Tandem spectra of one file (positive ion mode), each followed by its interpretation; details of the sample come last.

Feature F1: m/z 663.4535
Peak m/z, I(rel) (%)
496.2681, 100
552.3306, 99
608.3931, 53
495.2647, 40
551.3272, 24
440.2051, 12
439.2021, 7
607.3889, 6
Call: Ion formula C42H64O4P+; adduct and structure open. Much of the strong signal is not assigned to this ion. tR 124 s.

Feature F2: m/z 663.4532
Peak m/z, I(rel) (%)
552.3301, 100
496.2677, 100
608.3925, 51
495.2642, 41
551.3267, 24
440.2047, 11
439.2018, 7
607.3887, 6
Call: Ion formula C42H64O4P+; adduct and structure open. Much of the strong signal is not assigned to this ion. tR 87 s.

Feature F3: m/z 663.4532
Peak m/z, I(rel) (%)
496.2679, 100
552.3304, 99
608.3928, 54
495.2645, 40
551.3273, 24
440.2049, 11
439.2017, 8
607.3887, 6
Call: Ion formula C42H64O4P+; adduct and structure open. Much of the strong signal is not assigned to this ion. tR 99 s.

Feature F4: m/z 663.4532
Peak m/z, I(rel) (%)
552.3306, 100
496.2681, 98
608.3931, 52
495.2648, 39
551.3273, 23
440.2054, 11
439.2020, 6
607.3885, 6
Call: Ion formula C42H64O4P+; adduct and structure open. Much of the strong signal is not assigned to this ion. tR 112 s.

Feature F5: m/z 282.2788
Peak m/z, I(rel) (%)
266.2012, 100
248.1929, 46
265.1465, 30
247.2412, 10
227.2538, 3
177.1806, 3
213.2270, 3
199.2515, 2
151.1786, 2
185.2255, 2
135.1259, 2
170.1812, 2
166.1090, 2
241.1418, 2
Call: Ion formula probably C18H36NO+. A better scan would help confirm this. Much of the strong signal is not assigned to this ion. tR 121 s.

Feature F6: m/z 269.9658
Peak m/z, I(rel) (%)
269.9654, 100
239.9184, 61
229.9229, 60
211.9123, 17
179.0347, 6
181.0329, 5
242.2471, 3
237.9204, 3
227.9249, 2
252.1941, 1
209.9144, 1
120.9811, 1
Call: Likely inorganic or metal-containing ion. (p = 0.80). tR 108 s.

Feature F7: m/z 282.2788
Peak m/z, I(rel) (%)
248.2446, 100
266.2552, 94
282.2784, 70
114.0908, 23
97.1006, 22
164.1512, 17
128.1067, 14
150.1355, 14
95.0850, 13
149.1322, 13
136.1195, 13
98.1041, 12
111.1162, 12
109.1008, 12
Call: Ion formula C18H36NO+; adduct and structure open. Much of the strong signal is not assigned to this ion. tR 120 s.

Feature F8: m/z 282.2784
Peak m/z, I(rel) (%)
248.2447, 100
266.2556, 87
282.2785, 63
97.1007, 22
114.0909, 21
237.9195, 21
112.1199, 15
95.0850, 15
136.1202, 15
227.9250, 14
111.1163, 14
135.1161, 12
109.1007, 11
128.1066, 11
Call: Ion formula C18H36NO+; adduct and structure open. Much of the strong signal is not assigned to this ion. tR 84 s.

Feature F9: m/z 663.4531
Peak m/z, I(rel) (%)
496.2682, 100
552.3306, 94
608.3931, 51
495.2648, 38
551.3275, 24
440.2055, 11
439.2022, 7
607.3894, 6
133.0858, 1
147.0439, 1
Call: Ion formula C42H64O4P+; adduct and structure open. Much of the strong signal is not assigned to this ion. tR 136 s.

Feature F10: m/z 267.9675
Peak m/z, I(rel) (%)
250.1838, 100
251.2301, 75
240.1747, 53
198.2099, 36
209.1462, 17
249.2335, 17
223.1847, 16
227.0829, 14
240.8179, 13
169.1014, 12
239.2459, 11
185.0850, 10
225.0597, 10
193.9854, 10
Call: Likely inorganic or metal-containing ion. A better scan would help confirm this. (p = 0.78). tR 92 s.

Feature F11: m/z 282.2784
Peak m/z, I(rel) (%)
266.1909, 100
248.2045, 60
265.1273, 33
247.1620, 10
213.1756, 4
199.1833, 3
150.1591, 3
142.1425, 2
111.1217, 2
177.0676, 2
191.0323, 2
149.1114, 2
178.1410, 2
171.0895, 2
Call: Ion formula probably C18H36NO+. Much of the strong signal is not assigned to this ion. tR 85 s.

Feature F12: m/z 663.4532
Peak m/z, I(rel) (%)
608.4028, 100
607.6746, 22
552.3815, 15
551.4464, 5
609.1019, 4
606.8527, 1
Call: Ion formula C42H64O4P+; adduct and structure open. A better scan would help confirm this. tR 101 s.

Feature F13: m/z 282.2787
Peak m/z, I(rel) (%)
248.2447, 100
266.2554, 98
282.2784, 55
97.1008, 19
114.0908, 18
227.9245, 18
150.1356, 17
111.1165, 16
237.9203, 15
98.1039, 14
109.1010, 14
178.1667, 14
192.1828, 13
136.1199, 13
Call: Ion formula C18H36NO+; adduct and structure open. Much of the strong signal is not assigned to this ion. tR 93 s.

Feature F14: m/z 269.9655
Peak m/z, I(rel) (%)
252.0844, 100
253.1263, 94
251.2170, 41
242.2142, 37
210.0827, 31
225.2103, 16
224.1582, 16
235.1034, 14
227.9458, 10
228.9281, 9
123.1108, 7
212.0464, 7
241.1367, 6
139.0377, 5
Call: Likely inorganic or metal-containing ion. A better scan would help confirm this. (p = 0.78). tR 84 s.

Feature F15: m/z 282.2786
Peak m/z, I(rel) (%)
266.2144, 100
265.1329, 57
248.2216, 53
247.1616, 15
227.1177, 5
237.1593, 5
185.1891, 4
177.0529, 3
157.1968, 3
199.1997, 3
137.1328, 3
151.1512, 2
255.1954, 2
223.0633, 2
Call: Ion formula probably C18H36NO+. Much of the strong signal is not assigned to this ion. tR 133 s.

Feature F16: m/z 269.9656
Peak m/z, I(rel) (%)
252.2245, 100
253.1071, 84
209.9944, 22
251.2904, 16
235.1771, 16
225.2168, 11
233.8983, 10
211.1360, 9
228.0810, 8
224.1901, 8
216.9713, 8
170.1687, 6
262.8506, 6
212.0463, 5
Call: Likely inorganic or metal-containing ion. A better scan would help confirm this. (p = 0.78). tR 96 s.

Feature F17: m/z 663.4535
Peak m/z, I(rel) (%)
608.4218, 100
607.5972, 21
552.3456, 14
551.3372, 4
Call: Ion formula C42H64O4P+; adduct and structure open. A better scan would help confirm this. tR 125 s.

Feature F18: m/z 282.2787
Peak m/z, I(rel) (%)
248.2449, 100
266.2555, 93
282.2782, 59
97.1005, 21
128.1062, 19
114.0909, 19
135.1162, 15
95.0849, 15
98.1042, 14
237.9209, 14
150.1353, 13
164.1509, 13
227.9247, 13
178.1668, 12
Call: Ion formula C18H36NO+; adduct and structure open. Much of the strong signal is not assigned to this ion. tR 105 s.

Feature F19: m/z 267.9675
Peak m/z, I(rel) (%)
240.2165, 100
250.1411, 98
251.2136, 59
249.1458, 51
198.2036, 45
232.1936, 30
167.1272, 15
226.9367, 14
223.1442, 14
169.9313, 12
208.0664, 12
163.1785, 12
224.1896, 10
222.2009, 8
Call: Likely inorganic or metal-containing ion. A better scan would help confirm this. (p = 0.78). tR 117 s.

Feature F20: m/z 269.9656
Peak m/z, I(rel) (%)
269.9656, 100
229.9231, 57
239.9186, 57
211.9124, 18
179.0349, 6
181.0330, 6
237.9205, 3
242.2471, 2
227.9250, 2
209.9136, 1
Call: Likely inorganic or metal-containing ion. (p = 0.80). tR 95 s.

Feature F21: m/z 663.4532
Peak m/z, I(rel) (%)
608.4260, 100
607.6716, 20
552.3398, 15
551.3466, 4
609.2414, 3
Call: Ion formula C42H64O4P+; adduct and structure open. A better scan would help confirm this. tR 88 s.

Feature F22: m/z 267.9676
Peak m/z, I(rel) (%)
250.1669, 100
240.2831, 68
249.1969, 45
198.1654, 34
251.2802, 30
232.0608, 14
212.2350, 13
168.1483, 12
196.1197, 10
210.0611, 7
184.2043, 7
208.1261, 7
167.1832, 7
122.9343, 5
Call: Likely inorganic or metal-containing ion. A better scan would help confirm this. (p = 0.78). tR 105 s.

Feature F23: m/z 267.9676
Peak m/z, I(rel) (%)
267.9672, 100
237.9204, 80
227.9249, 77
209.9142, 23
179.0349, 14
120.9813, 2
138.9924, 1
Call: Likely inorganic or metal-containing ion. (p = 0.80). tR 104 s.

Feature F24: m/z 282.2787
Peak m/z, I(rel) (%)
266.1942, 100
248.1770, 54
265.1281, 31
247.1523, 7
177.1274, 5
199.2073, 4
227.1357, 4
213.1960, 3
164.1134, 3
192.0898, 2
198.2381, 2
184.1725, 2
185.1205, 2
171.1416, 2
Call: Ion formula probably C18H36NO+. A better scan would help confirm this. Much of the strong signal is not assigned to this ion. tR 107 s.

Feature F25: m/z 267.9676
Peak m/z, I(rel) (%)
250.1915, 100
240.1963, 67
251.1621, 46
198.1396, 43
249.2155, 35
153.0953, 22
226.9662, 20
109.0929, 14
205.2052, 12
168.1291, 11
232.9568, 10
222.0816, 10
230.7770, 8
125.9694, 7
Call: Likely inorganic or metal-containing ion. A better scan would help confirm this. (p = 0.78). tR 80 s.

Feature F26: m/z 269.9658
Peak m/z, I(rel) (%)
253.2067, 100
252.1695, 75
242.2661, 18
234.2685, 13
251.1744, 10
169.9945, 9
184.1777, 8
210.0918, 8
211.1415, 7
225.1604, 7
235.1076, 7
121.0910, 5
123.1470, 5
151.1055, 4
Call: Likely inorganic or metal-containing ion. A better scan would help confirm this. (p = 0.78). tR 110 s.

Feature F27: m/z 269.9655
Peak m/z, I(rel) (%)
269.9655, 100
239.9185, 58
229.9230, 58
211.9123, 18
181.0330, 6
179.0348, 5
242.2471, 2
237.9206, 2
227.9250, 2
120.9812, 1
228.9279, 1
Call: Likely inorganic or metal-containing ion. (p = 0.80). tR 83 s.

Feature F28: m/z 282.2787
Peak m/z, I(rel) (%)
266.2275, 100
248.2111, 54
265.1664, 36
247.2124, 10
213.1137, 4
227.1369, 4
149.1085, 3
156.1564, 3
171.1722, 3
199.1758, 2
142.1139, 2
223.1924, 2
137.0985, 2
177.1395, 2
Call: Ion formula probably C18H36NO+. Much of the strong signal is not assigned to this ion. tR 95 s.

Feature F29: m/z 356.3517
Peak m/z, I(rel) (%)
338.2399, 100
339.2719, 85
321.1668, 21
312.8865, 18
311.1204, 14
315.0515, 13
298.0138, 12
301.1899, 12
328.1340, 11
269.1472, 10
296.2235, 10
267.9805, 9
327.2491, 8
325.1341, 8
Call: Ion formula probably C22H46NO2+. Much of the strong signal is not assigned to this ion. tR 123 s.

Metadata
Source given for the study: soil microbial community
MS platform: LTQ Orbitrap Velos Pro
Sample metadata: material: arid grassland soil; time: 20 min after wet-up; method: LC-MS/MS positive mode, reversed-phase lipidomics; treatment: rewetting with water to 19% gravimetric water
Study: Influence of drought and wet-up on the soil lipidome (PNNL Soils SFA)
Keywords: soil lipidomics, drought, wet-up
